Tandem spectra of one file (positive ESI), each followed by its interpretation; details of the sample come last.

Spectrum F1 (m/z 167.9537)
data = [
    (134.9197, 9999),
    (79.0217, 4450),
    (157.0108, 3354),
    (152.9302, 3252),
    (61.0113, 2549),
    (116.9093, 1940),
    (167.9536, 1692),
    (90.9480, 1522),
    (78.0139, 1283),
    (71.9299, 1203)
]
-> Reads as iron adduct ion (FeC2H8O3S+). (p = 0.97). RT 1.2 min.

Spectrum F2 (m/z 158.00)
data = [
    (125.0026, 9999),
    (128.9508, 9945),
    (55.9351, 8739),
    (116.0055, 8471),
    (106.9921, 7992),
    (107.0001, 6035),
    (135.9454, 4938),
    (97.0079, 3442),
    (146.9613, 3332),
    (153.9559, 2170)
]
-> Reads as iron adduct ion (FeC3H11O2Na+). (p = 0.96). RT 1.2 min.

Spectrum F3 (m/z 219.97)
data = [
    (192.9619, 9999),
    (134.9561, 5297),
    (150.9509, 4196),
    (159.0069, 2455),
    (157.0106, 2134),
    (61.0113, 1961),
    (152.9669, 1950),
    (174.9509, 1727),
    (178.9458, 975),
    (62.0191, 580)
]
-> Reads as inorganic or metal-containing ion. (p = 0.80). RT 1.2 min.

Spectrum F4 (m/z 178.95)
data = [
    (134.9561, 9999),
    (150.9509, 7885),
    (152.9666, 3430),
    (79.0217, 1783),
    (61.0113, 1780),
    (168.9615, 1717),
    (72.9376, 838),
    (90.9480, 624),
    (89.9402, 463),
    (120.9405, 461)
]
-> Reads as inorganic or metal-containing ion. (p = 0.80). RT 1.2 min.

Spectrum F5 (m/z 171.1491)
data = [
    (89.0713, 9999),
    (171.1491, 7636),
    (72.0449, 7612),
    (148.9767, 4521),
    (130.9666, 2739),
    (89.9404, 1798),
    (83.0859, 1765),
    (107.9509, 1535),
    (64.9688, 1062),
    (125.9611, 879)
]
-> Low-mass fragments fit 89.0713 C3H9N2O+, 83.0859 C6H11+, 72.0449 C3H6NO+. RT 1.2 min.

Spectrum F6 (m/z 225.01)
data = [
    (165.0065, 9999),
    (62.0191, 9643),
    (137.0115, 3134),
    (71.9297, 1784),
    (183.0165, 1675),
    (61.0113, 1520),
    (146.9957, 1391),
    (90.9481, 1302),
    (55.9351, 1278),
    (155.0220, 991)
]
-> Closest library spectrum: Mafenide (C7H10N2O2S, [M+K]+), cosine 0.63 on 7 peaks; too weak to name it. RT 1.2 min.

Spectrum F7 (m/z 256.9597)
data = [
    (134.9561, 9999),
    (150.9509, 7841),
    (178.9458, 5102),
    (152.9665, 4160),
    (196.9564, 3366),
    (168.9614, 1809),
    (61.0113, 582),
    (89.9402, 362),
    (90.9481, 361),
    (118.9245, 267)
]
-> Reads as inorganic or metal-containing ion. (p = 0.80). RT 1.2 min.

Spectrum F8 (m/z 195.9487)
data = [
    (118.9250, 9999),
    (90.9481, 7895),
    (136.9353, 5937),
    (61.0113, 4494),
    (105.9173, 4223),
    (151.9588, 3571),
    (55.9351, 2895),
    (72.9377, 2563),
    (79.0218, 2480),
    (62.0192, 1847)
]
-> Reads as inorganic or metal-containing ion. (p = 0.80). RT 1.2 min.

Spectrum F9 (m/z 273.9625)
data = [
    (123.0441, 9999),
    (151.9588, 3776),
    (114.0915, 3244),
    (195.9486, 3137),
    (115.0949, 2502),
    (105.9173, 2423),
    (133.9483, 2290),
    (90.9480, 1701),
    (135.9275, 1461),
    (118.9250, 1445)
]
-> Reads as inorganic or metal-containing ion. (p = 0.80). RT 1.2 min.

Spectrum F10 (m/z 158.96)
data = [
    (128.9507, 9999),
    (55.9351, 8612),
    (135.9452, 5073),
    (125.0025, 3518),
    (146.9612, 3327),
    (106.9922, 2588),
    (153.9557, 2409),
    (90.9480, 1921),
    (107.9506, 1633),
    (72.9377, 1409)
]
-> Reads as inorganic or metal-containing ion. (p = 0.80). RT 1.2 min.

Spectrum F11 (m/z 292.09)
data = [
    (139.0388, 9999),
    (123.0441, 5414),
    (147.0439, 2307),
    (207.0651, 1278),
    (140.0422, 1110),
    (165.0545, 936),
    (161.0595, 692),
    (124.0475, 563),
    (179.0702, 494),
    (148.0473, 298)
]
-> [M+H]+ of C15H14O6, probably epicatechin, Oc1cc(O)c2c(c1)OC(c1ccc(O)c(O)c1)C(O)C2. The selected precursor is its M+1 isotope peak. (p = 0.78). RT 1.2 min.

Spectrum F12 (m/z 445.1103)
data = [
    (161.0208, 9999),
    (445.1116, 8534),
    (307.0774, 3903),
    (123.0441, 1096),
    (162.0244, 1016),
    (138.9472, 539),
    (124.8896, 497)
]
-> Low-mass fragments fit 123.0441 C7H7O2+. RT 1.2 min.

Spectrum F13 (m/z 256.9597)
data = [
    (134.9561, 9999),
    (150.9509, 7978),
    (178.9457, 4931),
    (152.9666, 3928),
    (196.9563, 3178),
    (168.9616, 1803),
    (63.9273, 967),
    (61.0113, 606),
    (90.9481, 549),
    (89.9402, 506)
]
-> Reads as inorganic or metal-containing ion. (p = 0.80). RT 1.3 min.

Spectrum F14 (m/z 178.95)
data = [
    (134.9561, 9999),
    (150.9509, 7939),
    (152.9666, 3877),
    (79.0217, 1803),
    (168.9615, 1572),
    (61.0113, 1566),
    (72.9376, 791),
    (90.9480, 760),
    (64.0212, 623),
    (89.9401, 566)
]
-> Reads as inorganic or metal-containing ion. (p = 0.80). RT 1.3 min.

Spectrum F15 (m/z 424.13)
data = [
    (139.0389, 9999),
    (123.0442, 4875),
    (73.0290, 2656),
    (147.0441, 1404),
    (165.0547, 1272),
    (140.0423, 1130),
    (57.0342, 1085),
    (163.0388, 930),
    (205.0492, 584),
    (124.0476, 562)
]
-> Low-mass fragments fit 139.0389 C7H7O3+, 123.0442 C7H7O2+, 73.0290 C3H5O2+, 57.0342 C3H5O+. RT 1.3 min.

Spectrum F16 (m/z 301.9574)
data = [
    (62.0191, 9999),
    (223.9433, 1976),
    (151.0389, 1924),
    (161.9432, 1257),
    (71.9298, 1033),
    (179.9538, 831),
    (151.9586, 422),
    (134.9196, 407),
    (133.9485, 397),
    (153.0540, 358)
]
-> Reads as inorganic or metal-containing ion. (p = 0.80). RT 1.3 min.

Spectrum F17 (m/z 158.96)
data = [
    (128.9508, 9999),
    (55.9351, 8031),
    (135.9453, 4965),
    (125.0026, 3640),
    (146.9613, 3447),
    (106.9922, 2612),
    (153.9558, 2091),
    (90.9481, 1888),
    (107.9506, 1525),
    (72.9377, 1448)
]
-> Reads as inorganic or metal-containing ion. (p = 0.80). RT 1.3 min.

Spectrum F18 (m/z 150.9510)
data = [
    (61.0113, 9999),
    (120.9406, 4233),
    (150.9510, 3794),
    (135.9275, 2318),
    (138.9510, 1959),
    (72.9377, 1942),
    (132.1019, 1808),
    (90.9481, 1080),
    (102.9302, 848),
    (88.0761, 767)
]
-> Reads as inorganic or metal-containing ion. A better scan would help confirm this. (p = 0.78). RT 1.3 min.

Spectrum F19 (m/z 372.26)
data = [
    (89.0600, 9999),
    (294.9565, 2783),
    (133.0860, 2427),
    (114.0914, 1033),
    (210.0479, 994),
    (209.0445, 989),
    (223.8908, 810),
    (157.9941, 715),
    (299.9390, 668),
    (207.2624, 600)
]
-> Low-mass fragments fit 133.0860 C6H13O3+, 114.0914 C6H12NO+, 89.0600 C4H9O2+. Commonly read as 133.0860 (polyethylene glycol unit), 89.0600 (polyethylene glycol unit), though other structures fit. RT 1.3 min.

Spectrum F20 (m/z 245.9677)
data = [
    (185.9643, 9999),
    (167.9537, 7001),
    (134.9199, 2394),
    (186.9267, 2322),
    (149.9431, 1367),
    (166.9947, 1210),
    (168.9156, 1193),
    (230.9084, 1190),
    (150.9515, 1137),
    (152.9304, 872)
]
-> Reads as inorganic or metal-containing ion. (p = 0.80). RT 1.3 min.

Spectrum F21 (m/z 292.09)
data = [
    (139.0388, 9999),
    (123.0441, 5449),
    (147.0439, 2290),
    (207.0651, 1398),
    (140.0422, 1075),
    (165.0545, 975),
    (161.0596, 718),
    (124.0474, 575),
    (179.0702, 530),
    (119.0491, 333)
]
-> [M+H]+ of C15H14O6, probably epicatechin, Oc1cc(O)c2c(c1)OC(c1ccc(O)c(O)c1)C(O)C2. The selected precursor is its M+1 isotope peak. (p = 0.78). RT 1.3 min.

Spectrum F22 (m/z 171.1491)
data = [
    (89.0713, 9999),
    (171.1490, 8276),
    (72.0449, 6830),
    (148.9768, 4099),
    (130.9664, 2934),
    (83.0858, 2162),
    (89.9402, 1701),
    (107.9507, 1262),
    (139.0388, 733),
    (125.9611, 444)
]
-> Low-mass fragments fit 89.0713 C3H9N2O+, 83.0858 C6H11+, 72.0449 C3H6NO+. RT 1.3 min.

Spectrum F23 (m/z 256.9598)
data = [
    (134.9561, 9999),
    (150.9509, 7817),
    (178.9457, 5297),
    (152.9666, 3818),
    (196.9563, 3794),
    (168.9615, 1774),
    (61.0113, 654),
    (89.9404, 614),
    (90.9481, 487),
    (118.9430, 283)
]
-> Reads as inorganic or metal-containing ion. (p = 0.80). RT 1.3 min.

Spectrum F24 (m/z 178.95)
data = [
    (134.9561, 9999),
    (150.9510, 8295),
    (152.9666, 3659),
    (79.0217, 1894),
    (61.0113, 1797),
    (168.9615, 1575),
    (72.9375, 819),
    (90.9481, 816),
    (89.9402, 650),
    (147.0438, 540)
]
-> Reads as inorganic or metal-containing ion. (p = 0.80). RT 1.3 min.

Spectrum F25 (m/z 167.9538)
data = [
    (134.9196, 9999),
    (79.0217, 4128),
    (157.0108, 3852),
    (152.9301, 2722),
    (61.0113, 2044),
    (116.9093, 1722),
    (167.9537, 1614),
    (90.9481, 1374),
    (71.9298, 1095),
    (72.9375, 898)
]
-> Reads as iron adduct ion (FeC2H8O3S+). (p = 0.97). RT 1.3 min.

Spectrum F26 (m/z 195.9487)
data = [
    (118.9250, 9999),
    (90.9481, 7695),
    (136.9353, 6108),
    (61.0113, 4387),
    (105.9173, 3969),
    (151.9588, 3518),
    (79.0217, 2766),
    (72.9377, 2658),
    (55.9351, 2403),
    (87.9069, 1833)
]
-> Reads as inorganic or metal-containing ion. (p = 0.80). RT 1.3 min.

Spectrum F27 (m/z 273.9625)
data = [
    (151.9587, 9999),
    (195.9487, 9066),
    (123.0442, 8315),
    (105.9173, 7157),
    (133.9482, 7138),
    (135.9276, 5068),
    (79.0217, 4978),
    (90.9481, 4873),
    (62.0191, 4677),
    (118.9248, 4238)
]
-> Reads as inorganic or metal-containing ion. (p = 0.80). RT 1.3 min.

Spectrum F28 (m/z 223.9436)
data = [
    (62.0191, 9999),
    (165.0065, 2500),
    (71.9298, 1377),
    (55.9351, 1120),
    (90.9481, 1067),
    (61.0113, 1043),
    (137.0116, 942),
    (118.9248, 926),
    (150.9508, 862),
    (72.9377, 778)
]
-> Reads as inorganic or metal-containing ion. (p = 0.80). RT 1.3 min.

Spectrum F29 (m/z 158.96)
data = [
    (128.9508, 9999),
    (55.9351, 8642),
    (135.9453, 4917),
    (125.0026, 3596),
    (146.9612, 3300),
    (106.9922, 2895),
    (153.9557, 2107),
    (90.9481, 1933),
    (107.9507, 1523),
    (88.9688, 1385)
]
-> Reads as inorganic or metal-containing ion. (p = 0.80). RT 1.3 min.

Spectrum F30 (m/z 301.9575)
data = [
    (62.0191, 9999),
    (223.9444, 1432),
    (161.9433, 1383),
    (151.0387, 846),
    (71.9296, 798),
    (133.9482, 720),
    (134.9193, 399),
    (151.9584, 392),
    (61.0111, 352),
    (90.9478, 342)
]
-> Reads as inorganic or metal-containing ion. (p = 0.80). RT 1.3 min.

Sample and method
Source: Euphorbiaceae
Acquired on: Q-Exactive Plus
Preparation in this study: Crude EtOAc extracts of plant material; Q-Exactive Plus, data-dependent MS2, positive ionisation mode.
Material: plant crude extract
Method: Q-Exactive Plus, ddMS2, positive mode
Extract: ethyl acetate
Setting: New Caledonia
Dataset: New Caledonian Euphorbiaceae part1
Keywords: euphorbiaceae, new-caledonia
